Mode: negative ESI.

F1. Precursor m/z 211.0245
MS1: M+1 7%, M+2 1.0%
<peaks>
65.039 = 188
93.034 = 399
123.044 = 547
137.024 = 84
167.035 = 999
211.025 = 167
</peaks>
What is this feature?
Ion C9H7O6-, likely [M-H]- of C9H8O6; structure open. (p = 0.81). It comes off at 12.2 min.
Peak formulas, by exact mass: 211.025 precursor; 167.035 C8H7O4- loss of CO2; 137.024 C7H5O3- loss of C2H2O3; 123.044 C7H7O2- loss of C2O4

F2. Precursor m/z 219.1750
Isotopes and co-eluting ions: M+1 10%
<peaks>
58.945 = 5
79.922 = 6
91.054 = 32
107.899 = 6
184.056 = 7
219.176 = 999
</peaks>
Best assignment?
Best ion formula, uncertain: C15H23O-. It comes off at 12.4 min.

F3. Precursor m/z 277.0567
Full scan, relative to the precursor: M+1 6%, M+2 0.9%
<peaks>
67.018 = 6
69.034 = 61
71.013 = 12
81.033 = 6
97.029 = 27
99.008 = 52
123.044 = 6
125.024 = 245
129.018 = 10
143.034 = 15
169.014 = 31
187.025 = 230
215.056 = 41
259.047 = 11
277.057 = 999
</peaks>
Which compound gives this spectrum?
Best ion formula, uncertain: C10H13O9-. (p = 0.61). It comes off at 12.9 min.
Chance of each structure for C10H14O9 [M-H]-: CCOC(=O)OC(=O)CC(O)(CC(=O)O)C(=O)OC, p=18%; O=C(O)C=C(C(=O)O)C1OC(CO)C(O)C(O)C1O, p=3%; CC(O)C(=O)OC(CC(=O)O)(C(=O)O)C(=O)C(C)O, p=3%; something else, p=76%
Peak formulas, by exact mass: 277.057 precursor; 259.047 C10H11O8- loss of H2O; 215.056 C9H11O6- loss of CH2O3; 187.025 C7H7O6- loss of C3H6O3; 169.014 C7H5O5-; 125.024 C6H5O3-; 97.029 C5H5O2-

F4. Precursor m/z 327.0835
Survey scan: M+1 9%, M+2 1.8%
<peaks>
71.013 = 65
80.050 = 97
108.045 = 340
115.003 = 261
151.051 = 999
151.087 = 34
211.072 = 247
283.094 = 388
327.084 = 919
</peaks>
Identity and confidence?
Best ion formula, uncertain: C13H15N2O8-. (p = 0.73). It comes off at 13.2 min.
Peak formulas, by exact mass: 327.084 precursor; 283.094 C12H15N2O6- loss of CO2; 211.072 C9H11N2O4-; 151.051 C7H7N2O2-

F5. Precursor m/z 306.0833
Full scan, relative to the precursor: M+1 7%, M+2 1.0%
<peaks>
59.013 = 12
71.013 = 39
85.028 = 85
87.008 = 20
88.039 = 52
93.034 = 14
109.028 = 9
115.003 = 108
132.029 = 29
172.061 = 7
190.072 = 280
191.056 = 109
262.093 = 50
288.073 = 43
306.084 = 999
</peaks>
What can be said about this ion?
Best ion formula, uncertain: C11H16NO9-. (p = 0.89). It comes off at 13.5 min.
Peak formulas, by exact mass: 306.084 precursor; 288.073 C11H14NO8- loss of H2O; 262.093 C10H16NO7- loss of CO2; 191.056 C7H11O6-; 190.072 C7H12NO5-; 132.029 C4H6NO4-

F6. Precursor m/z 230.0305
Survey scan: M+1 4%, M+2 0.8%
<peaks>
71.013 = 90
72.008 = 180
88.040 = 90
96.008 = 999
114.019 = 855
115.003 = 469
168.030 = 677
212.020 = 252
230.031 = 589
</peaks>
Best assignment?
Precursor loses H2O to 212.020. Low-mass fragments fit 114.019 C4H4NO3-, 88.040 C3H6NO2-. It comes off at 13.6 min.

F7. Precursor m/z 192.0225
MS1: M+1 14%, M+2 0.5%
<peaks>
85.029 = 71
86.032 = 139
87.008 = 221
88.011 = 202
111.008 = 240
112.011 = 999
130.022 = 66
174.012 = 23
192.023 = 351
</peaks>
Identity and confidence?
Formula candidates: C8H6N3OS- (score 0.15, explains 48%). It comes off at 15.0 min.

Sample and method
Species: Homo sapiens
Instrument: Thermo Q Exactive HF hybrid Orbitrap
Time: infancy
Clinical group: peanut allergic
Material: feces
Sample: chromatography: HILIC; SeQuant ZIC-pHILIC (150 x 2.1 mm,5um); allergic infant: Allergic infant
Dataset: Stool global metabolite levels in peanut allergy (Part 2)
